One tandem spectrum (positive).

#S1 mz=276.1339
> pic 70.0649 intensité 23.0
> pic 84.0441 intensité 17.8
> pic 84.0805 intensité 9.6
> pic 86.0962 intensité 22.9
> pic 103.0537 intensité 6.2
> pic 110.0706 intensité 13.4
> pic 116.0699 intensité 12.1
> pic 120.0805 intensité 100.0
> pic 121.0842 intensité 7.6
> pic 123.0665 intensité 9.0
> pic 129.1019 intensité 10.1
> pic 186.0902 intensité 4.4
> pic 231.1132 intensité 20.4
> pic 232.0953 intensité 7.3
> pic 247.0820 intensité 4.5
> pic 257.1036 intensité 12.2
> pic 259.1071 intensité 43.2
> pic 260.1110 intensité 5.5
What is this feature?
Ion formula C14H18N3O3+; adduct and structure open. Class: Carboxylic acids and derivatives. This scan alone may not settle the call. Retention 89 s.
Peaks:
70.0649 C4H8N+
84.0441 C4H6NO+ loss of C10H12N2O2
84.0805 C5H10N+ loss of C9H8N2O3
86.0962 C5H12N+ loss of C9H6N2O3
103.0537 C8H7+ loss of C6H11N3O3
110.0706 C5H8N3+ loss of C9H10O3
116.0699 C5H10NO2+ loss of C9H8N2O
120.0805 C8H10N+ loss of C6H8N2O3
129.1019 C6H13N2O+ loss of C8H5NO2
231.1132 C13H15N2O2+ loss of CH3NO
259.1071 C14H15N2O3+ loss of NH3

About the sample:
Source: Burkholderia
Instrument: impact
Strain: Burkholderia cenocepacia J2315
Extract: solid-phase extraction
Time: 24 h
Medium: LB
Title: Burkholderia trimethoprim LB
Accession: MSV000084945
